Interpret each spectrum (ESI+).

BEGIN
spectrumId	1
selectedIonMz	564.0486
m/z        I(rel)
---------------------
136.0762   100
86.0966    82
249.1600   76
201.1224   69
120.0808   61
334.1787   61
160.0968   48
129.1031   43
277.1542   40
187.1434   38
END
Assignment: By mass alone: 129.1031 C6H13N2O+, 120.0808 C8H10N+, 86.0966 C5H12N+. Often a marker: 120.0808 (phenylalanine immonium), 86.0966 (leucine or isoleucine immonium); isomers are possible. Eluted at 224 s.

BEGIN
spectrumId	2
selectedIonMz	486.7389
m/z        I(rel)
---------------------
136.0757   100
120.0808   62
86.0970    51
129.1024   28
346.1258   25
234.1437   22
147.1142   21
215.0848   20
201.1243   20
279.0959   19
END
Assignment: By mass alone: 120.0808 C8H10N+, 86.0970 C5H12N+. Often a marker: 120.0808 (phenylalanine immonium); isomers are possible. Eluted at 200 s.

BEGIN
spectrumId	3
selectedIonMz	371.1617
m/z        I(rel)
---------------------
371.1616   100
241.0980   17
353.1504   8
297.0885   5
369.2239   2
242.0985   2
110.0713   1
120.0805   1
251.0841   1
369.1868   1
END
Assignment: Tentative composition C20H23N2O5+. Estimated probability 0.52. Eluted at 231 s.
Fragment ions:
  120.0805 = C8H10N+
  241.0980 = C14H13N2O2+
  297.0885 = C16H13N2O4+
  353.1504 = C20H21N2O4+
  371.1616 = C20H23N2O5+ (precursor)

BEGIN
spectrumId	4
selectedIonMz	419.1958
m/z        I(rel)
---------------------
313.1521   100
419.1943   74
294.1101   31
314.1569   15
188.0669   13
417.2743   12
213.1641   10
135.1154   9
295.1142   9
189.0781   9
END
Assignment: Unknown. Eluted at 291 s.

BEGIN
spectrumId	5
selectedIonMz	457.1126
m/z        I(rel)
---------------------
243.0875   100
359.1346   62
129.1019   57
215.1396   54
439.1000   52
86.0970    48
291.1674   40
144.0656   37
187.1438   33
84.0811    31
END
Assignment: Likely flavin mononucleotide, Cc1cc2nc3c(O)nc(=O)nc-3n(CC(O)C(O)C(O)COP(=O)(O)O)c2cc1C (C17H21N4O9P, [M+H]+). Likely class: Pteridines and derivatives. Estimated probability 0.76. Eluted at 169 s.
Fragment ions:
  84.0811 = C5H10N+
  86.0970 = C5H12N+
  129.1019 = C6H13N2O+
  144.0656 = C6H10NO3+
  359.1346 = C17H19N4O5+ from *CC(O)C(O)C(O)Cn1c2nc(=O)nc(O)c-2nc2cc(C)c(C)cc21
  439.1000 = C17H20N4O8P+
Chance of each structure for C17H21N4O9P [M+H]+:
  76% flavin mononucleotide, Cc1cc2nc3c(O)nc(=O)nc-3n(CC(O)C(O)C(O)COP(=O)(O)O)c2cc1C
  6% Cc1cc2nc3c(=O)[nH]c(=O)nc-3n(CC(O)C(OP(=O)(O)O)C(O)CO)c2cc1C
  5% Cc1cc2nc3c(=O)[nH]c(=O)nc-3n(CC(O)C(O)C(CO)OP(=O)(O)O)c2cc1C
  4% Cc1ccc2c(nc3c(=O)[nH]c(=O)nc-3n2CC(O)C(O)C(O)COP(=O)(O)O)c1C
  4% Cc1cc2nc3c(=O)n(P(=O)(O)O)c(=O)nc-3n(CC(O)C(O)C(O)CO)c2cc1C
  5% not listed

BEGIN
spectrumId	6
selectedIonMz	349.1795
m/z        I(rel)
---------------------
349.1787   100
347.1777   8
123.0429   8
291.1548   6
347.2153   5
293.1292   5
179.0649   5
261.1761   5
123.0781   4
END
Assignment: Tentative composition C21H26NaO3+. Eluted at 526 s.

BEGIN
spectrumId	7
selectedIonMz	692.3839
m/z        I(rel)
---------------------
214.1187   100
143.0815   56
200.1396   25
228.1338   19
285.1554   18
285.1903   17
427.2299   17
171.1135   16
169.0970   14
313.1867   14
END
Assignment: No confident match or formula. Eluted at 188 s.

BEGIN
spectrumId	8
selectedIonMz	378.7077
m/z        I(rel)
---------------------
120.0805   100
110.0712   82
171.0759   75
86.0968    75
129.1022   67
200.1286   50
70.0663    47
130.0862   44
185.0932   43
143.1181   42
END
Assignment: By mass alone: 120.0805 C8H10N+, 86.0968 C5H12N+, 70.0663 C4H8N+. Often a marker: 120.0805 (phenylalanine immonium), 86.0968 (leucine or isoleucine immonium), 70.0663 (proline immonium); isomers are possible. Eluted at 179 s.

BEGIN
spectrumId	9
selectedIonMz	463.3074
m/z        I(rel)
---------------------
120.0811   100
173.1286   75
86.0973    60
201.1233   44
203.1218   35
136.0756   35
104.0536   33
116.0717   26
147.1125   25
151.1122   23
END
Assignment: By mass alone: 147.1125 C6H15N2O2+, 120.0811 C8H10N+, 116.0717 C5H10NO2+, 86.0973 C5H12N+. Often a marker: 120.0811 (phenylalanine immonium), 86.0973 (leucine or isoleucine immonium); isomers are possible. Eluted at 218 s.

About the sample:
Species: Mus musculus
Acquired on: maXis
Preparation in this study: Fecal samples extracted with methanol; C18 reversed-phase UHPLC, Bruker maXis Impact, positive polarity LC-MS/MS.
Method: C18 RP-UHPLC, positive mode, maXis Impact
Material: feces
Extract: methanol
Data set: SEED Mouse Fecal
Tags: mouse, fecal, SEED
